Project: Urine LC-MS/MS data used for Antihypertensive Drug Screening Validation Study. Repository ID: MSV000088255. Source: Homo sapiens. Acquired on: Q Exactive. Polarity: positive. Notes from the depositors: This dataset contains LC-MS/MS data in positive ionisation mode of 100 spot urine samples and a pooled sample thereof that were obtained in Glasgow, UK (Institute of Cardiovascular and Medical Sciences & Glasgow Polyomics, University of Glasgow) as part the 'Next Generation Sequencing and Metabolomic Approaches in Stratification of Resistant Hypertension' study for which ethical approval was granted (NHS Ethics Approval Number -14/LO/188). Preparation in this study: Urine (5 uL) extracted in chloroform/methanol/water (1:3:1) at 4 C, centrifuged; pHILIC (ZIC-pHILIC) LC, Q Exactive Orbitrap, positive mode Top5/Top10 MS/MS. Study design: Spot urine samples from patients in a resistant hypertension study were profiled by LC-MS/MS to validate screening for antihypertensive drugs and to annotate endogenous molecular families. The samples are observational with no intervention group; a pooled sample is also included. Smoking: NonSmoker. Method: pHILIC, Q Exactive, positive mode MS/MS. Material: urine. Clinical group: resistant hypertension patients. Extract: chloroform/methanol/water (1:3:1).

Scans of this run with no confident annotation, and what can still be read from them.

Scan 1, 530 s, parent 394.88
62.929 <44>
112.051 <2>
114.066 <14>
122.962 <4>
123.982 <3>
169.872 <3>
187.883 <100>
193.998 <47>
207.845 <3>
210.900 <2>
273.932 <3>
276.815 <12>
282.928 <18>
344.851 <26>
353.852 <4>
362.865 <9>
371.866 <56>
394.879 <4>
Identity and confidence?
Reads as inorganic or metal-containing ion. (p = 0.80)

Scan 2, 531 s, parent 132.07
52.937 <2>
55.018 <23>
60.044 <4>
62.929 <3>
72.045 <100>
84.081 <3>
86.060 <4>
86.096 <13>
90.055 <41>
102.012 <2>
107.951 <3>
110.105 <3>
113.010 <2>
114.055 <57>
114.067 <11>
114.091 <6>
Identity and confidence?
By mass alone: 86.096 C5H12N+.

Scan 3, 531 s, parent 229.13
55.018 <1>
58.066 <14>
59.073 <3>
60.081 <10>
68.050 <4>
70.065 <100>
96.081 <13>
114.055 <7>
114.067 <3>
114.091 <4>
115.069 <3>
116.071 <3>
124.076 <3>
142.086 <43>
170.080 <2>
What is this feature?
By mass alone: 142.086 C7H12NO2+, 114.055 C5H8NO2+, 96.081 C6H10N+, 70.065 C4H8N+, 60.081 C3H10N+, 58.066 C3H8N+. Often a marker: 70.065 (proline immonium); isomers are possible.

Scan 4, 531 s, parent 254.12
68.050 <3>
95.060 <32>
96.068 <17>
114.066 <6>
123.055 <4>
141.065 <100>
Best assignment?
By mass alone: 141.065 C6H9N2O2+, 114.066 C4H8N3O+.

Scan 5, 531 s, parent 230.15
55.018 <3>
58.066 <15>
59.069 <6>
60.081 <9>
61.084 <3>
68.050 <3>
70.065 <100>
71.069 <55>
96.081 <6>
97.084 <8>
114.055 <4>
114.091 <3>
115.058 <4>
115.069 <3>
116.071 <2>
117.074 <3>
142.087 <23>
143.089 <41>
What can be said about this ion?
By mass alone: 142.087 C7H12NO2+, 96.081 C6H10N+, 70.065 C4H8N+, 60.081 C3H10N+, 58.066 C3H8N+. Often a marker: 70.065 (proline immonium); isomers are possible.

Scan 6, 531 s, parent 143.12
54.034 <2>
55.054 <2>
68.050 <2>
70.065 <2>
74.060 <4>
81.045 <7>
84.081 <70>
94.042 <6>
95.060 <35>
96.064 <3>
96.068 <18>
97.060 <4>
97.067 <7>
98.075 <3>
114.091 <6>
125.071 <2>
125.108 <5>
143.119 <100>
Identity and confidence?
By mass alone: 125.108 C7H13N2+, 84.081 C5H10N+. Often a marker: 84.081 (lysine or pipecolate immonium); isomers are possible.

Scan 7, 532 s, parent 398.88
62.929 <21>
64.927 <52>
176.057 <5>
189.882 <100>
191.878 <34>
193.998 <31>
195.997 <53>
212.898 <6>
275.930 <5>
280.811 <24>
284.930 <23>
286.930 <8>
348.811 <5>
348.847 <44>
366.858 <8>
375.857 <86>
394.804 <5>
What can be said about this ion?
Reads as inorganic or metal-containing ion. (p = 0.80)

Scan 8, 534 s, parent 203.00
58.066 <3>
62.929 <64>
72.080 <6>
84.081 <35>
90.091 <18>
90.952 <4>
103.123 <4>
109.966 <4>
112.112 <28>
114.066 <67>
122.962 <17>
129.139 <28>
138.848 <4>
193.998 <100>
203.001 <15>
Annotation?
Unknown.

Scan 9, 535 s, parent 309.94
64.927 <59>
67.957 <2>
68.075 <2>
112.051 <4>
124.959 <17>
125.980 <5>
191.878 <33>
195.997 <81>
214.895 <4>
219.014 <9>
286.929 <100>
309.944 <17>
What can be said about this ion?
Reads as inorganic or metal-containing ion. (p = 0.80)

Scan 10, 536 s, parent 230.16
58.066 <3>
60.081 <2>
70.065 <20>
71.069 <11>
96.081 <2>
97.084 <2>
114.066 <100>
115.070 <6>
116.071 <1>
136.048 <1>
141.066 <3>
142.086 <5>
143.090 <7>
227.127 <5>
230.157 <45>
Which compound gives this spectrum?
By mass alone: 114.066 C4H8N3O+.

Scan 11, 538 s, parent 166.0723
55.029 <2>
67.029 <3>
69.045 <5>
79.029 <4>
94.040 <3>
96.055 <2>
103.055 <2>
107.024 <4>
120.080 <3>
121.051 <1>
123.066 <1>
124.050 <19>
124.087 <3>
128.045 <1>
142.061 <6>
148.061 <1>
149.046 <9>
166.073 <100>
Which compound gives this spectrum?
By mass alone: 149.046 C6H5N4O+, 124.050 C5H6N3O+, 120.080 C8H10N+, 94.040 C4H4N3+, 79.029 C4H3N2+, 69.045 C3H5N2+, 67.029 C3H3N2+, 55.029 C2H3N2+. Often a marker: 120.080 (phenylalanine immonium); isomers are possible.

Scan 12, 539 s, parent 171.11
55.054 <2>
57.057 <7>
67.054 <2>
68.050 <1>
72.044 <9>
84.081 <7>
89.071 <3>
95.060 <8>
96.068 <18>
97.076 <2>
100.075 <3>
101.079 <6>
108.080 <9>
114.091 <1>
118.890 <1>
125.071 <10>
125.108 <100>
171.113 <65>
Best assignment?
By mass alone: 125.071 C6H9N2O+, 95.060 C5H7N2+.

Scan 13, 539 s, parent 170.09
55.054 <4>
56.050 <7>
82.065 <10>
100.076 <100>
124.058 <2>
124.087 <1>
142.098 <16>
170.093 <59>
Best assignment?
By mass alone: 100.076 C5H10NO+, 56.050 C3H6N+.

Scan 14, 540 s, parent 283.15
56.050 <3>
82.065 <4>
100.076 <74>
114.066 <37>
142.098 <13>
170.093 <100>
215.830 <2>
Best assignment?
By mass alone: 170.093 C7H12N3O2+, 142.098 C6H12N3O+, 114.066 C4H8N3O+, 100.076 C5H10NO+.

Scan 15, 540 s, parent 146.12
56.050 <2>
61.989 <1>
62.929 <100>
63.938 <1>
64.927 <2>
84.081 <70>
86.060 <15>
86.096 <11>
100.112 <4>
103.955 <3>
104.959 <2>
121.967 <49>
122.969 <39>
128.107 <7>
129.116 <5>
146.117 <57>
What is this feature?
Unknown.

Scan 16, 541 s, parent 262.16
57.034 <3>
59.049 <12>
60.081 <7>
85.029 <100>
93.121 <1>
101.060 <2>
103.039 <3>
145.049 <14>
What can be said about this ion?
By mass alone: 85.029 C4H5O2+, 60.081 C3H10N+, 59.049 C3H7O+. Often a marker: 85.029 (the acylcarnitine marker); isomers are possible.

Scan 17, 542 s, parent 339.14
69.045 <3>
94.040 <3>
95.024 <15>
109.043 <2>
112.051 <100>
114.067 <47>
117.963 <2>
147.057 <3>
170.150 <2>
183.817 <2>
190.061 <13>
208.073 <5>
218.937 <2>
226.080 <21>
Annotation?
By mass alone: 114.067 C4H8N3O+, 112.051 C4H6N3O+, 95.024 C4H3N2O+.

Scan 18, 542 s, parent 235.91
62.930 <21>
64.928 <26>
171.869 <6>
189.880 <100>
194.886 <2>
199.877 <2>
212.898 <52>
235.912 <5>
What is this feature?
Reads as inorganic or metal-containing ion. (p = 0.80)

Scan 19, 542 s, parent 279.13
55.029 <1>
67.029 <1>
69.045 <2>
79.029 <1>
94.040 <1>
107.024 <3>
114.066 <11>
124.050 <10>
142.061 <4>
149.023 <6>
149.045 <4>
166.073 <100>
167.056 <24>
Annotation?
By mass alone: 114.066 C4H8N3O+.

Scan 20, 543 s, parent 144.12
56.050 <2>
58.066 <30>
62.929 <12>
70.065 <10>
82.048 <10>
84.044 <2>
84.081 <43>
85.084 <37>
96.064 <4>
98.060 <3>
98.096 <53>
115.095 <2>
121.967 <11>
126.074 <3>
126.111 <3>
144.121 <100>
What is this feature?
No confident match or formula.

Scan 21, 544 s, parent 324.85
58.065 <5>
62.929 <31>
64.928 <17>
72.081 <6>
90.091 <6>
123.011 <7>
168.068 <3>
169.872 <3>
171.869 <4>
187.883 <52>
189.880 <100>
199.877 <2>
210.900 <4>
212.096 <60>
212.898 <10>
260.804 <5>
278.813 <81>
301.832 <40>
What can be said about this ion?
Reads as inorganic or metal-containing ion. (p = 0.80)

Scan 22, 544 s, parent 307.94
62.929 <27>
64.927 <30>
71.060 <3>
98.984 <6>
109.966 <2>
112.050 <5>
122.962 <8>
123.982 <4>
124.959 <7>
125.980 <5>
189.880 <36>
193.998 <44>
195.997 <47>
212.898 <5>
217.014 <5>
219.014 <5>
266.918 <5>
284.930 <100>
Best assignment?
Reads as inorganic or metal-containing ion. (p = 0.80)

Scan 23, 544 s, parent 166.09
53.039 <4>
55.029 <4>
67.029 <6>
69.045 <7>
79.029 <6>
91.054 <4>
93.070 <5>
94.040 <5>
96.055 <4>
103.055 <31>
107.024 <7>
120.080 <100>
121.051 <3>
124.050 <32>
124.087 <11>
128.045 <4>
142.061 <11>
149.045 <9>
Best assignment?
Unassigned.

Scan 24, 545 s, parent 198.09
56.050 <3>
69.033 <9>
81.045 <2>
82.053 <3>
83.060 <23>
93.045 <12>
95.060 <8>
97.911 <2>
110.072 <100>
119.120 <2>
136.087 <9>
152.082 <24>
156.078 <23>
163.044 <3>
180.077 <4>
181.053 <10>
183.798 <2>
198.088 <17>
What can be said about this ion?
By mass alone: 69.033 C4H5O+.

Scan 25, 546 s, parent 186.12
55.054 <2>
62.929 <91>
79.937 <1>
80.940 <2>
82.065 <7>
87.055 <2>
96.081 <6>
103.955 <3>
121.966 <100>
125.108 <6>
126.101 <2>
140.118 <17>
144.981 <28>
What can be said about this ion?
By mass alone: 125.108 C7H13N2+.
